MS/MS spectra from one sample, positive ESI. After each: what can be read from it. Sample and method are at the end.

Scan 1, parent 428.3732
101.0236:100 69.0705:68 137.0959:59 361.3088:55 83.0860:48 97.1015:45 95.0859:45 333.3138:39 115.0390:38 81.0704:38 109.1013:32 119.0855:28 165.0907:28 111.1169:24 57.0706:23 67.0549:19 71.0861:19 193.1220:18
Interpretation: By mass alone: 165.0907 C10H13O2+, 137.0959 C9H13O+, 119.0855 C9H11+, 115.0390 C5H7O3+, 111.1169 C8H15+, 109.1013 C8H13+, 101.0236 C4H5O3+, 97.1015 C7H13+, 95.0859 C7H11+. No formula scored well. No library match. Elutes at 60.2 min.

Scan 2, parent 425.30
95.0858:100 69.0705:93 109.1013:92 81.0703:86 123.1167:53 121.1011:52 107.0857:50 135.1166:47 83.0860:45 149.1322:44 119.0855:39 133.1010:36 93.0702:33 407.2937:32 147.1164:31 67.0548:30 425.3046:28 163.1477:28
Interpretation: By mass alone: 163.1477 C12H19+, 149.1322 C11H17+, 147.1164 C11H15+, 135.1166 C10H15+, 133.1010 C10H13+, 123.1167 C9H15+, 119.0855 C9H11+, 109.1013 C8H13+, 107.0857 C8H11+, 95.0858 C7H11+, 93.0702 C7H9+. No formula scored well. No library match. Elutes at 60.2 min.

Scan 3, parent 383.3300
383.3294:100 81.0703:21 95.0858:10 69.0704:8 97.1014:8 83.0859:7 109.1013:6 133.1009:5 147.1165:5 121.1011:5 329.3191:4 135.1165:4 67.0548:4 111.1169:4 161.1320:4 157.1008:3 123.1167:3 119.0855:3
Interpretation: By mass alone: 161.1320 C12H17+, 157.1008 C12H13+, 147.1165 C11H15+, 135.1165 C10H15+, 133.1009 C10H13+, 123.1167 C9H15+, 119.0855 C9H11+, 111.1169 C8H15+, 109.1013 C8H13+, 97.1014 C7H13+, 95.0858 C7H11+. No formula scored well. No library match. Elutes at 60.2 min.

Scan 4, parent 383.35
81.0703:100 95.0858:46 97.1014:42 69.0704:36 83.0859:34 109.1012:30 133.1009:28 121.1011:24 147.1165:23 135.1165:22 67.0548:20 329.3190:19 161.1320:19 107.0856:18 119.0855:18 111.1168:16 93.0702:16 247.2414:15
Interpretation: By mass alone: 161.1320 C12H17+, 147.1165 C11H15+, 135.1165 C10H15+, 133.1009 C10H13+, 119.0855 C9H11+, 111.1168 C8H15+, 109.1012 C8H13+, 107.0856 C8H11+, 97.1014 C7H13+, 95.0858 C7H11+, 93.0702 C7H9+. No formula scored well. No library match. Elutes at 60.2 min.

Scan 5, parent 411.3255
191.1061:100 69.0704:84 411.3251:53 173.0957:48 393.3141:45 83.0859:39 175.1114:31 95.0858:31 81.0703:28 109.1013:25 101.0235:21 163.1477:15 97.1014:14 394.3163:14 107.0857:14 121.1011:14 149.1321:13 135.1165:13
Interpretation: By mass alone: 163.1477 C12H19+, 149.1321 C11H17+, 135.1165 C10H15+, 109.1013 C8H13+, 107.0857 C8H11+, 101.0235 C4H5O3+, 97.1014 C7H13+, 95.0858 C7H11+. No formula scored well. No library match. Elutes at 60.2 min.

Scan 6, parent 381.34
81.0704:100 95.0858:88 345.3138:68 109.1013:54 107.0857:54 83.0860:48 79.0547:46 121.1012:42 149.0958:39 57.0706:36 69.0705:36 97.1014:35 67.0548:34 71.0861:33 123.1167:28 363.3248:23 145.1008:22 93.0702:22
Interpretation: By mass alone: 149.0958 C10H13O+, 145.1008 C11H13+, 123.1167 C9H15+, 109.1013 C8H13+, 107.0857 C8H11+, 97.1014 C7H13+, 95.0858 C7H11+, 93.0702 C7H9+. No formula scored well. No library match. Elutes at 60.2 min.

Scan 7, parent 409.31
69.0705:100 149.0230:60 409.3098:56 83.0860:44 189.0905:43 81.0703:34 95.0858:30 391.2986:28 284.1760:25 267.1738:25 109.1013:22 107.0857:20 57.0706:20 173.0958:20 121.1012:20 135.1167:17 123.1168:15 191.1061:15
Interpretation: By mass alone: 135.1167 C10H15+, 123.1168 C9H15+, 109.1013 C8H13+, 107.0857 C8H11+, 95.0858 C7H11+. No formula scored well. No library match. Elutes at 60.3 min.

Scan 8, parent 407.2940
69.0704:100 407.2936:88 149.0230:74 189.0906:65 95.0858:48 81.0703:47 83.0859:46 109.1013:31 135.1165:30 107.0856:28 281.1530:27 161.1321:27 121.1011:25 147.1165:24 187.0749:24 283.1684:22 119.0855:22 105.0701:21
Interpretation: By mass alone: 161.1321 C12H17+, 147.1165 C11H15+, 135.1165 C10H15+, 119.0855 C9H11+, 109.1013 C8H13+, 107.0856 C8H11+, 105.0701 C8H9+, 95.0858 C7H11+. No formula scored well. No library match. Elutes at 60.3 min.

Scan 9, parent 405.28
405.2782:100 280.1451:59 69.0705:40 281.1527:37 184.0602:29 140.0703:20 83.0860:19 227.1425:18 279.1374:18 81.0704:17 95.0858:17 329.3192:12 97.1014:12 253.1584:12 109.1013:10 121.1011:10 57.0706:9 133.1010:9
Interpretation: By mass alone: 140.0703 C7H10NO2+, 133.1010 C10H13+, 109.1013 C8H13+, 97.1014 C7H13+, 95.0858 C7H11+. No formula scored well. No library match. Elutes at 60.3 min.

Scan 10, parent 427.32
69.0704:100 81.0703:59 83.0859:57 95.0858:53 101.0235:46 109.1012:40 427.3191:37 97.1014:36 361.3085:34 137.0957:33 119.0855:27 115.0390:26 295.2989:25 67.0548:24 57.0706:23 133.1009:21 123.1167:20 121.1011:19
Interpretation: By mass alone: 137.0957 C9H13O+, 133.1009 C10H13+, 123.1167 C9H15+, 119.0855 C9H11+, 115.0390 C5H7O3+, 109.1012 C8H13+, 101.0235 C4H5O3+, 97.1014 C7H13+, 95.0858 C7H11+. No formula scored well. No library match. Elutes at 60.3 min.

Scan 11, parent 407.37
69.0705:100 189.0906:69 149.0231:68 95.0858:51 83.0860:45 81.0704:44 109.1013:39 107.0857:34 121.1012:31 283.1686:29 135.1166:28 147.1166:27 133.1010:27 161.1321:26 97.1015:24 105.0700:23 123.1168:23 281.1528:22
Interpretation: By mass alone: 161.1321 C12H17+, 147.1166 C11H15+, 135.1166 C10H15+, 133.1010 C10H13+, 123.1168 C9H15+, 109.1013 C8H13+, 107.0857 C8H11+, 105.0700 C8H9+, 97.1015 C7H13+, 95.0858 C7H11+. No formula scored well. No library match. Elutes at 60.3 min.

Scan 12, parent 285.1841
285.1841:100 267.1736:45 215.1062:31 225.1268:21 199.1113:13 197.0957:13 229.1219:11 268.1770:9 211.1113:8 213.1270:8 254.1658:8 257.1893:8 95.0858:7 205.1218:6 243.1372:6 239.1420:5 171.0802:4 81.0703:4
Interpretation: By mass alone: 95.0858 C7H11+. No formula scored well. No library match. Elutes at 60.3 min.

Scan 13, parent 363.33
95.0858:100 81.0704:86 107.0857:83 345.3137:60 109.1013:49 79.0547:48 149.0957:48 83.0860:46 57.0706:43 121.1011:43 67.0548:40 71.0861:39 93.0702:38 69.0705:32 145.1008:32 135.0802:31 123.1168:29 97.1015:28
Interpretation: By mass alone: 149.0957 C10H13O+, 145.1008 C11H13+, 135.0802 C9H11O+, 123.1168 C9H15+, 109.1013 C8H13+, 107.0857 C8H11+, 97.1015 C7H13+, 95.0858 C7H11+, 93.0702 C7H9+. No formula scored well. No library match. Elutes at 60.3 min.

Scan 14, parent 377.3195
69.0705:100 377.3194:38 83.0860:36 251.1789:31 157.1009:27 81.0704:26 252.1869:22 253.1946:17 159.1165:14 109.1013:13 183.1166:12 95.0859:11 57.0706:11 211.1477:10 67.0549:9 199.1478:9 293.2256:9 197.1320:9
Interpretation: By mass alone: 159.1165 C12H15+, 157.1009 C12H13+, 109.1013 C8H13+. No formula scored well. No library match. Elutes at 60.3 min.

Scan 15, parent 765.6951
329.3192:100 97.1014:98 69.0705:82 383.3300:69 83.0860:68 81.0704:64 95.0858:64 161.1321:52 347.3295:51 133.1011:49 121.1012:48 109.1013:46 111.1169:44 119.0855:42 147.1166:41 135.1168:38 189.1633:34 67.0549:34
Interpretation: By mass alone: 161.1321 C12H17+, 147.1166 C11H15+, 135.1168 C10H15+, 133.1011 C10H13+, 119.0855 C9H11+, 111.1169 C8H15+, 109.1013 C8H13+, 97.1014 C7H13+, 95.0858 C7H11+. No formula scored well. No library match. Elutes at 60.3 min.

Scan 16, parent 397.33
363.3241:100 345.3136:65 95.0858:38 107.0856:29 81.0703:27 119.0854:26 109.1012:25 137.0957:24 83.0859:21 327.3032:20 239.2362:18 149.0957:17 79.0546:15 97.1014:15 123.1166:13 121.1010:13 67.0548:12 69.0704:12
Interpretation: By mass alone: 149.0957 C10H13O+, 137.0957 C9H13O+, 123.1166 C9H15+, 119.0854 C9H11+, 109.1012 C8H13+, 107.0856 C8H11+, 97.1014 C7H13+, 95.0858 C7H11+. No formula scored well. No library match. Elutes at 60.3 min.

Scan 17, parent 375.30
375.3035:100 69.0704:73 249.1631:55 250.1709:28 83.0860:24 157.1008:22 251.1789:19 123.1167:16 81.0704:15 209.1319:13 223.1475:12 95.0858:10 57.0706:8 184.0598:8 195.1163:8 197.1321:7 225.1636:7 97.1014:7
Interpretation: By mass alone: 157.1008 C12H13+, 123.1167 C9H15+, 97.1014 C7H13+, 95.0858 C7H11+. No formula scored well. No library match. Elutes at 60.3 min.

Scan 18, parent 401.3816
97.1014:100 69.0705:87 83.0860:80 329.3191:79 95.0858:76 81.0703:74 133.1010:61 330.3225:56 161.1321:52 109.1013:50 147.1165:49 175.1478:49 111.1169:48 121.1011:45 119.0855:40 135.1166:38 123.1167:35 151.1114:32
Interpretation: By mass alone: 161.1321 C12H17+, 151.1114 C10H15O+, 147.1165 C11H15+, 135.1166 C10H15+, 133.1010 C10H13+, 123.1167 C9H15+, 119.0855 C9H11+, 111.1169 C8H15+, 109.1013 C8H13+, 97.1014 C7H13+, 95.0858 C7H11+. No formula scored well. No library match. Elutes at 60.3 min.

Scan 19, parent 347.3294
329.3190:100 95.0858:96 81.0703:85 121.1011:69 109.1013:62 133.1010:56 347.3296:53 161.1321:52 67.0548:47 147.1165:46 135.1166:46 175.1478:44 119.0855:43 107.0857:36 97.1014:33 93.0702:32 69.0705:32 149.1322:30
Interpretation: By mass alone: 161.1321 C12H17+, 149.1322 C11H17+, 147.1165 C11H15+, 135.1166 C10H15+, 133.1010 C10H13+, 119.0855 C9H11+, 109.1013 C8H13+, 107.0857 C8H11+, 97.1014 C7H13+, 95.0858 C7H11+, 93.0702 C7H9+. No formula scored well. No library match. Elutes at 60.4 min.

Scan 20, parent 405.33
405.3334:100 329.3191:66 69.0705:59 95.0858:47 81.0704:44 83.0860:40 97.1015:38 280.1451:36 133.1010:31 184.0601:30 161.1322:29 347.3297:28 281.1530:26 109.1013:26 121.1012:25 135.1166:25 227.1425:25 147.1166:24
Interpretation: By mass alone: 161.1322 C12H17+, 147.1166 C11H15+, 135.1166 C10H15+, 133.1010 C10H13+, 109.1013 C8H13+, 97.1015 C7H13+, 95.0858 C7H11+. No formula scored well. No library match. Elutes at 60.4 min.

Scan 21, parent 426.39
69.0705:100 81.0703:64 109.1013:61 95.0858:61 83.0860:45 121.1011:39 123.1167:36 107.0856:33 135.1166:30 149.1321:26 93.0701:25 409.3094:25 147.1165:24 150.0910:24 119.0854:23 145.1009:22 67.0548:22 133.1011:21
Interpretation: By mass alone: 150.0910 C9H12NO+, 149.1321 C11H17+, 147.1165 C11H15+, 145.1009 C11H13+, 135.1166 C10H15+, 133.1011 C10H13+, 123.1167 C9H15+, 119.0854 C9H11+, 109.1013 C8H13+, 107.0856 C8H11+, 95.0858 C7H11+, 93.0701 C7H9+. No formula scored well. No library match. Elutes at 60.4 min.

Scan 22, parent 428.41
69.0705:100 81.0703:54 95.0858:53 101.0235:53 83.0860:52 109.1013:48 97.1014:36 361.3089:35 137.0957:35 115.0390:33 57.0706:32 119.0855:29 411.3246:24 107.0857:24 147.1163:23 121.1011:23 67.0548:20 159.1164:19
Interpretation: By mass alone: 159.1164 C12H15+, 147.1163 C11H15+, 137.0957 C9H13O+, 119.0855 C9H11+, 115.0390 C5H7O3+, 109.1013 C8H13+, 107.0857 C8H11+, 101.0235 C4H5O3+, 97.1014 C7H13+, 95.0858 C7H11+. No formula scored well. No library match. Elutes at 60.4 min.

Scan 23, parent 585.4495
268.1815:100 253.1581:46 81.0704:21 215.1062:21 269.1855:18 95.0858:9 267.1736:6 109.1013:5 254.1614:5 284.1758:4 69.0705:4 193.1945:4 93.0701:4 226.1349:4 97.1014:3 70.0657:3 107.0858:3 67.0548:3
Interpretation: By mass alone: 109.1013 C8H13+, 95.0858 C7H11+. No formula scored well. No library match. Elutes at 60.4 min.

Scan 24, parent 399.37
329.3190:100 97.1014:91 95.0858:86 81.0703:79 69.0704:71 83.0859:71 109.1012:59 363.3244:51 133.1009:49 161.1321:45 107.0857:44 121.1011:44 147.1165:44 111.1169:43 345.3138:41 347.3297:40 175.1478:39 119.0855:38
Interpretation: By mass alone: 161.1321 C12H17+, 147.1165 C11H15+, 133.1009 C10H13+, 119.0855 C9H11+, 111.1169 C8H15+, 109.1012 C8H13+, 107.0857 C8H11+, 97.1014 C7H13+, 95.0858 C7H11+. No formula scored well. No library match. Elutes at 60.4 min.

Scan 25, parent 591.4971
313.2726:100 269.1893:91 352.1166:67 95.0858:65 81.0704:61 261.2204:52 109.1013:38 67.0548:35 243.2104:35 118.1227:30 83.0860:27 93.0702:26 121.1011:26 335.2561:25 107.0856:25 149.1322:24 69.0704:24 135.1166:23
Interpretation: By mass alone: 149.1322 C11H17+, 135.1166 C10H15+, 118.1227 C6H16NO+, 109.1013 C8H13+, 107.0856 C8H11+, 95.0858 C7H11+, 93.0702 C7H9+. No formula scored well. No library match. Elutes at 60.4 min.

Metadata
Source: Aspergillus wentii
Instrument: Q Exactive
Project: FAC-MS A terreus
Accession: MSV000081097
